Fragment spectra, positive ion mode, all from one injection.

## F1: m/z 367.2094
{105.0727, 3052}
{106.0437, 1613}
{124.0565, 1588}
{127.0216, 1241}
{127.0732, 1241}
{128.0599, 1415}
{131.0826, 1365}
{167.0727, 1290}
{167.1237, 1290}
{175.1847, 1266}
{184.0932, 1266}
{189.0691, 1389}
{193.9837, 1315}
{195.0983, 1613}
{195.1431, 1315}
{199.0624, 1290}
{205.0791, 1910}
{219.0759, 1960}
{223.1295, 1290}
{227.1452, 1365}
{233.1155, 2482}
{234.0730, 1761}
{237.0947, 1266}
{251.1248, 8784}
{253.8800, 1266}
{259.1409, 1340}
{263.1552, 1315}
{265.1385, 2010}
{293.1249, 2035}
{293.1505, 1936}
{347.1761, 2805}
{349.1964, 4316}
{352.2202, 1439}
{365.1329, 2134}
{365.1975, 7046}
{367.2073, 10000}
Best ion formula, uncertain: C18H32NaO6+. Some main peaks are unassigned, so the spectrum may be mixed. Retention time: 3.6 min.

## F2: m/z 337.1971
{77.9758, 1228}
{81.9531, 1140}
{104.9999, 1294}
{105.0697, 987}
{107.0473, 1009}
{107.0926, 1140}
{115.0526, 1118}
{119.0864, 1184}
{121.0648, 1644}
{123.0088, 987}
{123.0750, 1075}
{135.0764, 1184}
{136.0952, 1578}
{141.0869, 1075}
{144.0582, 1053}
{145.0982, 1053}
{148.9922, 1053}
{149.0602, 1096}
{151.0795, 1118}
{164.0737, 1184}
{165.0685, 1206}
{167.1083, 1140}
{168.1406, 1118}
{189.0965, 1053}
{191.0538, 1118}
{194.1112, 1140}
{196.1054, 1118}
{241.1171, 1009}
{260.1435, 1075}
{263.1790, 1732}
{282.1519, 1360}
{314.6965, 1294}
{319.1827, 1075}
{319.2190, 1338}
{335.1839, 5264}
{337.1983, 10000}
Fragments with one fitting formula: 119.0864 C9H11+, 105.0697 C8H9+. Retention time: 3.7 min.

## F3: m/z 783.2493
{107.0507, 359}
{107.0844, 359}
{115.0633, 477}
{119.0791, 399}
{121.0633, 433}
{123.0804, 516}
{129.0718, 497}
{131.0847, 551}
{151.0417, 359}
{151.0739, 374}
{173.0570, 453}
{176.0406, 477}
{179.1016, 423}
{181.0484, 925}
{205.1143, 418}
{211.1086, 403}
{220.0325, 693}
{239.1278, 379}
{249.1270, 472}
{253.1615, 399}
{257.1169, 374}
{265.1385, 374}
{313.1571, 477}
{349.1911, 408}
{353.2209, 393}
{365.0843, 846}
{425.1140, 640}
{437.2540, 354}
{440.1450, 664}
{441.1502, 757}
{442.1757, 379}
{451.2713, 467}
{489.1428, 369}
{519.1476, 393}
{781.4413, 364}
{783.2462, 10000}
Best ion formula, uncertain: C37H44NaO17+. Another ion of the same compound would help confirm this. Retention time: 3.7 min.
Fragment ions: 107.0844: C8H11+ | 121.0633: C6H10NaO+ | 123.0804: C8H11O+ | 131.0847: C10H11+ | 151.0739: C7H12NaO2+ | 173.0570: C9H10NaO2+ | 181.0484: C9H9O4+ | 211.1086: C13H16NaO+ | 239.1278: C13H19O4+ | 249.1270: C18H17O+ | 257.1169: C16H17O3+ | 437.2540: C24H37O7+ | 441.1502: C22H26NaO8+ | 451.2713: C25H39O7+ | 783.2462: C37H44NaO17+ (precursor)

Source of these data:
Species named by the depositors: Homo sapiens
Acquired on: maXis
Preparation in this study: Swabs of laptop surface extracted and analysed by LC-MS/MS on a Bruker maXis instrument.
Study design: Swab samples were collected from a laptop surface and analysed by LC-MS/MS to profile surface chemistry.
Material: laptop surface swab
Setting: laptop surface
Title: laptop v3
Keywords: Laptop
Accession: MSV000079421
